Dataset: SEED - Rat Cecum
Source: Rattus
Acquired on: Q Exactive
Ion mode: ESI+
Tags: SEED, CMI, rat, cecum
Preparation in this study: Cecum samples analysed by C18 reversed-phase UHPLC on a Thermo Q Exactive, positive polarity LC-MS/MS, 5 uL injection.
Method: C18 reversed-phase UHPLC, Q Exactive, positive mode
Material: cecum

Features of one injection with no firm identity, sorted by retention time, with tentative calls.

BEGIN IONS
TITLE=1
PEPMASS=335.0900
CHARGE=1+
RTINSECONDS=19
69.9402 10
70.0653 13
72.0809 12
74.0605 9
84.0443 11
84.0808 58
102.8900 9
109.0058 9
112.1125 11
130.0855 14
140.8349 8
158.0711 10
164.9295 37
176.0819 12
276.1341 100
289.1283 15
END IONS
By mass alone: 158.0711 C9H8N3+, 112.1125 C7H14N+, 84.0808 C5H10N+, 84.0443 C4H6NO+, 74.0605 C3H8NO+, 72.0809 C4H10N+, 70.0653 C4H8N+. Commonly read as 84.0808 (lysine or pipecolate immonium), though other structures fit.

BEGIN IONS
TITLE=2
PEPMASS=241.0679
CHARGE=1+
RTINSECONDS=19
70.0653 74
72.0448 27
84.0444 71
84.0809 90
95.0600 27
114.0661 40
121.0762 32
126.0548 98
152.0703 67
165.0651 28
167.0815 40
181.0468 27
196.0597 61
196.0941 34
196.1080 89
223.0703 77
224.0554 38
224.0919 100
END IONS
Precursor loses C2H4O2 to 181.0468. By mass alone: 167.0815 C8H11N2O2+, 121.0762 C7H9N2+, 114.0661 C4H8N3O+, 95.0600 C5H7N2+, 84.0444 C4H6NO+, 70.0653 C4H8N+. Commonly read as 84.0444 (glutamate or glutamine fragment), 70.0653 (proline immonium), though other structures fit.

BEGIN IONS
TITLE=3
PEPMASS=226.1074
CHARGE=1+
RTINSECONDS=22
55.0547 29 C4H7+
59.0494 6 C3H7O+
70.0652 4 C4H8N+
83.0491 14 C5H7O+
84.0443 5 C4H6NO+
84.0808 9 C5H10N+
96.0443 5 C5H6NO+
101.0596 57 C5H9O2+
108.0442 43 C6H6NO+
110.0713 16
116.0705 9 C5H10NO2+
126.0548 94 C6H8NO2+
156.0766 9
179.1170 4
181.0961 4
182.0803 5 C9H12NO3+ (C2H4O lost)
208.0950 9
226.1065 100 precursor
END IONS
Ion C11H16NO4+, likely [M+H]+ of C11H15NO4; structure open.
Structure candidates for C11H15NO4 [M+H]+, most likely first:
- 5-(3-hydroxy-2-methyl-4-oxo-1-pyridinyl)pentanoic acid, Cc1c(O)c(=O)ccn1CCCCC(=O)O 24%
- other 76%

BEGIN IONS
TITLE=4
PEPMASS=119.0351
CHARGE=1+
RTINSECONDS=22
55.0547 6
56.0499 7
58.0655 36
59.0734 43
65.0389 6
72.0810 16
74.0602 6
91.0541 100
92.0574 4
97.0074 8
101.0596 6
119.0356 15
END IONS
Composition C5H3N4+; not identified further. This ion alone may not settle the call.

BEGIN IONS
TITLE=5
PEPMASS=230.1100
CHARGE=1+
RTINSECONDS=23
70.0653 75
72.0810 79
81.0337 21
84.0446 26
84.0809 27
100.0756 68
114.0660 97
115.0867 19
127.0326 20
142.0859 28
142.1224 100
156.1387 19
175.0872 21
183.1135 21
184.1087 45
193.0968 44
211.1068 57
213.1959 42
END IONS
By mass alone: 156.1387 C9H18NO+, 115.0867 C5H11N2O+, 100.0756 C5H10NO+, 72.0810 C4H10N+, 70.0653 C4H8N+. Commonly read as 70.0653 (proline immonium), though other structures fit.

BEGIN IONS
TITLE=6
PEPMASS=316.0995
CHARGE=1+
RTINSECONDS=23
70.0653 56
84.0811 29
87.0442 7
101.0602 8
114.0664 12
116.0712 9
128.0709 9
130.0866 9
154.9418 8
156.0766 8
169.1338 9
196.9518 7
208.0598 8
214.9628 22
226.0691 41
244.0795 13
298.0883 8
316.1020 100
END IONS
Precursor loses H2O to 298.0883. Candidate ion formulas, none certain: C11H19NNaO8+ (score 0.53, explains 61%); C17H18NO3S+ (score 0.46, explains 57%). If right, neutral C11H19NO8, [M+Na]+. Assuming C11H19NNaO8+: peaks explained: 298.0883 C11H17NNaO7+, 244.0795 C8H15NNaO6+, 226.0691 C8H13NNaO5+, 208.0598 C10H10NO4+, 130.0866 C6H12NO2+, 128.0709 C6H10NO2+, 116.0712 C5H10NO2+, 101.0602 C5H9O2+, 87.0442 C4H7O2+, 84.0811 C5H10N+, 70.0653 C4H8N+.

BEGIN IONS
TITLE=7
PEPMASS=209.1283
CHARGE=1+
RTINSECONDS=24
55.0546 36 C4H7+
70.0654 5 C4H8N+
83.0492 16 C5H7O+
84.0808 4 C5H10N+
87.0441 32 C4H7O2+
101.0597 75 C5H9O2+
109.0759 78 C6H9N2+
110.0600 17 C6H8NO+ (C5H9NO lost)
110.0715 4
121.0650 10 C8H9O+ (C3H8N2O lost)
123.0914 21 C7H11N2+ (C4H6O2 lost)
150.0546 12 C8H8NO2+ (C3H9N lost)
162.0908 9 C10H12NO+ (CH5NO lost)
164.0704 4 C9H10NO2+ (C2H7N lost)
182.0803 4
191.0448 10
192.0647 5
209.1280 100 precursor
END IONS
Best ion formula, uncertain: C11H17N2O2+.

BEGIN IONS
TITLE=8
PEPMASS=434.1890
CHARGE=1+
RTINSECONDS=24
70.0653 7 C4H8N+
72.0811 26 C4H10N+
84.0807 7 C5H10N+
85.0757 3 C4H9N2+
89.9282 4
112.0394 3 C5H6NO2+
127.0861 19 C6H11N2O+
169.0971 46 C8H13N2O2+
201.0686 28 C8H13N2O2S+
208.1842 3
240.1696 4 C12H22N3O2+
256.1342 3
257.1975 4 C12H25N4O2+
272.1434 4
323.1554 6 C12H27N4O2S2+
392.1808 4
416.1827 4
434.1896 100 precursor
END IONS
Best ion formula, uncertain: C17H32N5O4S2+.

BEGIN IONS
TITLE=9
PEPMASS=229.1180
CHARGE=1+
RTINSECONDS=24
70.0653 18 C4H8N+
72.0809 9 C4H10N+
83.0602 7 C4H7N2+
84.0442 5 C4H6NO+
84.0806 5 C5H10N+
86.0963 6 C5H12N+
100.0753 12 C5H10NO+
101.0596 8 C5H9O2+
114.0659 19
136.0753 5 C8H10NO+ (C2H7NO3 lost)
142.0857 6 C7H12NO2+ (C3H5NO2 lost)
142.1221 7 C8H16NO+ (C2HNO3 lost)
175.0858 6 C10H11N2O+ (3 H2O lost)
182.1169 11
183.1121 12 C9H15N2O2+ (CH2O2 lost)
193.0964 14 C10H13N2O2+ (2 H2O lost)
211.1068 18 C10H15N2O3+ (H2O lost)
229.1177 100 precursor
END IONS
Composition C10H17N2O4+; not identified further.

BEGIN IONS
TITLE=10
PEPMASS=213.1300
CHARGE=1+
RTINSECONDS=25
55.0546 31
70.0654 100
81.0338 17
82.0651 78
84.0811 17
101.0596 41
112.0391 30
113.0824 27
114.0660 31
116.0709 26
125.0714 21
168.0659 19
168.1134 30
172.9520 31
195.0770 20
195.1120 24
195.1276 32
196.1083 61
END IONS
By mass alone: 81.0338 C5H5O+, 55.0546 C4H7+.

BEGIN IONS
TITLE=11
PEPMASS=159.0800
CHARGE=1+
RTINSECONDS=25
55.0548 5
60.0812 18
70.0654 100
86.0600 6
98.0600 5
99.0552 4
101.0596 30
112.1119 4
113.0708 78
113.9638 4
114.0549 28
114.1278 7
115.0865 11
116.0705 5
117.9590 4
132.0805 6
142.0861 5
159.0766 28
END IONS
By mass alone: 55.0548 C4H7+.

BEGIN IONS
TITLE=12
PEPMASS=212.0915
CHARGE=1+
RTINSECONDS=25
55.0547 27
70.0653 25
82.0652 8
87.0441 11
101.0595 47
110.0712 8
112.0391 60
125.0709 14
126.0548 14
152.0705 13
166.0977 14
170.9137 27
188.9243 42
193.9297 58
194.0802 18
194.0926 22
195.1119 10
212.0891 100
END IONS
Precursor loses H2O to 194.0802, C2H4O2 to 152.0705. By mass alone: 152.0705 C8H10NO2+, 126.0548 C6H8NO2+, 112.0391 C5H6NO2+, 110.0712 C5H8N3+, 101.0595 C5H9O2+, 87.0441 C4H7O2+, 82.0652 C5H8N+, 70.0653 C4H8N+, 55.0547 C4H7+. Commonly read as 70.0653 (proline immonium), though other structures fit.

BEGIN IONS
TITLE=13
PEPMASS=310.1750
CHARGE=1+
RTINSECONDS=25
55.0547 3
70.0654 94 C4H8N+
71.0689 3
84.0809 13 C5H10N+
98.0598 21 C5H8NO+
101.0598 6 C5H9O2+
116.0704 22 C5H10NO2+
126.0550 24 C6H8NO2+
130.0865 4 C6H12NO2+
166.0610 7 C7H8N3O2+
167.1174 5 C9H15N2O+
193.0938 3
195.1123 21 C10H15N2O2+
213.1232 100 C10H17N2O3+ (C5H7NO lost)
214.1257 4
262.2577 4
293.1496 4 C15H21N2O4+ (NH3 lost)
310.1758 34 precursor
END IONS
Likely Pro-Pro-Pro, O=C(O)C1CCCN1C(=O)C1CCCN1C(=O)C1CCCN1 or a close isomer (C15H23N3O4, [M+H]+). Class: Polypeptides.
Structure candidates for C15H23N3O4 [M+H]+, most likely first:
- Pro-Pro-Pro, O=C(O)C1CCCN1C(=O)C1CCCN1C(=O)C1CCCN1 78%
- other 22%

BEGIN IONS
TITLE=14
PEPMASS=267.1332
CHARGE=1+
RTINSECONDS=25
55.0547 26 C4H7+
83.0495 14 C5H7O+
84.0811 20 C5H10N+
87.0442 6 C4H7O2+
101.0598 39 C5H9O2+
107.0610 6 C6H7N2+
123.0920 15 C7H11N2+
130.0866 6 C6H12NO2+
136.0617 52
137.0459 7
150.0553 13 C8H8NO2+
164.0710 8 C9H10NO2+
167.0816 31 C8H11N2O2+
180.1136 15 C11H16O2+•
197.0562 15 C8H9N2O4+ (C5H10 lost)
208.0603 60 C10H10NO4+ (C3H9N lost)
223.1438 25 C12H19N2O2+ (CO2 lost)
267.1328 100 precursor
END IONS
Best ion formula, uncertain: C13H19N2O4+. This ion alone may not settle the call.

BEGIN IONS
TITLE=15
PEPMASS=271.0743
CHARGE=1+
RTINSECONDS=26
70.0654 10 C4H8N+
84.0809 8 C5H10N+
101.0596 3
134.0598 12 C8H8NO+
149.0708 3
150.0549 15 C8H8NO2+
152.0704 100 C8H10NO2+
153.0740 3
175.0866 7 C10H11N2O+ (CH4O3S lost)
176.0944 23 C10H12N2O+•
219.0771 14 C11H11N2O3+ (H4OS lost)
220.0820 3
227.0845 19 C10H15N2O2S+ (CO2 lost)
237.0864 7 C11H13N2O4+ (H2S lost)
253.1178 3
271.0739 43 precursor
END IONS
Tentatively Cc1ncc(CO)c(C2NC(C(=O)O)CS2)c1O (C11H14N2O4S, [M+H]+).
Structure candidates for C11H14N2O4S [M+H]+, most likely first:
- Cc1ncc(CO)c(C2NC(C(=O)O)CS2)c1O 54%
- Cc1ncc(CO)c(C=NC(CS)C(=O)O)c1O (in silico) 7%
- other 39%

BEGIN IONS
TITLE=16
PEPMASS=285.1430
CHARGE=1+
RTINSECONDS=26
55.0547 4 C4H7+
70.0655 16 C4H8N+
72.0811 7 C4H10N+
82.0653 4 C5H8N+
84.0809 15 C5H10N+
101.0596 13 C5H9O2+
110.0712 6
116.0703 4 C5H10NO2+
140.0812 4
142.0860 15 C7H12NO2+
167.0811 4 C8H11N2O2+
185.0911 5 C8H13N2O3+
225.1229 8 C11H17N2O3+ (C2H4O2 lost)
239.1382 4 C12H19N2O3+ (CH2O2 lost)
267.1338 5 C13H19N2O4+ (H2O lost)
268.1179 4 C13H18NO5+ (NH3 lost)
281.9518 4
285.1432 100 precursor
END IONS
Ion C13H21N2O5+, likely [M+H]+ of C13H20N2O5; structure open.

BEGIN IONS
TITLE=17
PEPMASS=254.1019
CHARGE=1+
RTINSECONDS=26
55.0549 17 C4H7+
83.0493 8 C5H7O+
84.0807 10 C5H10N+
101.0596 28 C5H9O2+
118.0650 7 C8H8N+
123.0913 7
135.0917 8
137.0457 20
153.0659 20
154.0493 9 C7H8NO3+
155.0811 9
168.0655 10 C8H10NO3+ (C4H6O2 lost)
178.0864 7 C10H12NO2+ (C2H4O3 lost)
195.1122 8
207.0768 7
208.0594 9 C10H10NO4+ (C2H6O lost)
236.0918 27 C12H14NO4+ (H2O lost)
254.1006 100 precursor
END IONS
Ion C12H16NO5+, likely [M+H]+ of C12H15NO5; structure open.

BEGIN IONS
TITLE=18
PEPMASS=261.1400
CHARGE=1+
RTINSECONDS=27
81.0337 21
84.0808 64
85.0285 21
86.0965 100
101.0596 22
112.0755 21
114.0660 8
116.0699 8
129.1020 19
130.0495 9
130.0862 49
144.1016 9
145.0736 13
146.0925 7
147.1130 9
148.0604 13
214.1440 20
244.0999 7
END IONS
By mass alone: 147.1130 C6H15N2O2+, 146.0925 C5H12N3O2+, 86.0965 C5H12N+, 84.0808 C5H10N+. Commonly read as 86.0965 (leucine or isoleucine immonium), 84.0808 (lysine or pipecolate immonium), though other structures fit.

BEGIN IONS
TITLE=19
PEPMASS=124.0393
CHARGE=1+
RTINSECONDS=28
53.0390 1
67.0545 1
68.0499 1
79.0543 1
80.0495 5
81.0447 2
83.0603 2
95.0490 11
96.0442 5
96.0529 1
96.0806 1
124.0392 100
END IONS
Composition C6H6NO2+; not identified further.

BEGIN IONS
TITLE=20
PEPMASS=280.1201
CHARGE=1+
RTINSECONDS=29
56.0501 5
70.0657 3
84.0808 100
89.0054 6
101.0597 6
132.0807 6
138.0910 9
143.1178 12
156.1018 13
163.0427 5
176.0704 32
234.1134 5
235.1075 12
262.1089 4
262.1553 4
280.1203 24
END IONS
Candidate ion formulas, none certain: C11H22NO5S+ (score 0.70, explains 72%); C14H19ClN3O+ (score 0.08, explains 55%). If right, neutral C11H21NO5S, [M+H]+. Assuming C11H22NO5S+: fragment formulas: 176.0704 C10H10NO2+, 163.0427 C6H11O3S+, 156.1018 C8H14NO2+, 138.0910 C8H12NO+, 132.0807 C9H10N+, 101.0597 C5H9O2+, 89.0054 C3H5OS+, 84.0808 C5H10N+, 56.0501 C3H6N+.

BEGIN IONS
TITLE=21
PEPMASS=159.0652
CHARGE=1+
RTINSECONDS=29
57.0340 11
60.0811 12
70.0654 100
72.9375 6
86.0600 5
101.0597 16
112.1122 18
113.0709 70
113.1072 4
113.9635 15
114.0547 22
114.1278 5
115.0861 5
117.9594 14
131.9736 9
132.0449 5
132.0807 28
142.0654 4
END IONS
By mass alone: 114.0547 C5H8NO2+, 113.0709 C5H9N2O+, 101.0597 C5H9O2+, 57.0340 C3H5O+.

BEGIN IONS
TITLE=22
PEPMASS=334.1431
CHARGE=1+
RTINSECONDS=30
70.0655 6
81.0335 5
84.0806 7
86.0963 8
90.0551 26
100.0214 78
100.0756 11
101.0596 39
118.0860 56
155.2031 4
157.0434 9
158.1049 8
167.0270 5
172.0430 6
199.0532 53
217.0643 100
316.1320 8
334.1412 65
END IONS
By mass alone: 118.0860 C5H12NO2+, 101.0596 C5H9O2+, 100.0756 C5H10NO+, 90.0551 C3H8NO2+, 86.0963 C5H12N+, 84.0806 C5H10N+, 70.0655 C4H8N+.

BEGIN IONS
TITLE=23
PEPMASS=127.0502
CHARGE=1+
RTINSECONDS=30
56.0499 2 C3H6N+ (C2HNO2 lost)
70.0655 2
81.0335 3
82.0288 2 C4H4NO+ (CH3NO lost)
82.0653 5
84.0445 14 C4H6NO+ (HNCO lost)
84.0808 8
84.9598 6
109.0282 2
109.0395 8 C5H5N2O+ (H2O lost)
110.0235 33 C5H4NO2+ (NH3 lost)
111.0267 1
127.0500 100 precursor
END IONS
[M+H]+ of C5H6N2O2, probably Thymine, Cc1cnc(O)nc1O. Class: Diazines.
Structure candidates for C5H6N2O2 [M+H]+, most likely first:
- Thymine, Cc1cnc(O)nc1O 88%
- other 12%

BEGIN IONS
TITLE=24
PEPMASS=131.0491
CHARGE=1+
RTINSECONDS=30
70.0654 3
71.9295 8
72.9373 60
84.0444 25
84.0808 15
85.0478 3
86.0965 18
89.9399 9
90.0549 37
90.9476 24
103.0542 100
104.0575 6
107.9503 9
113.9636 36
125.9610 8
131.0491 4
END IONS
Precursor loses CO to 103.0542. By mass alone: 103.0542 C8H7+, 84.0808 C5H10N+.

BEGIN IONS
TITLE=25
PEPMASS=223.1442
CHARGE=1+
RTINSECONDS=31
55.0547 38 C4H7+
59.0495 7 C3H7O+
83.0492 19 C5H7O+
101.0596 67 C5H9O2+
123.0915 100 C7H11N2+
205.0968 3
223.1440 100 precursor
END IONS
Best ion formula, uncertain: C12H19N2O2+.
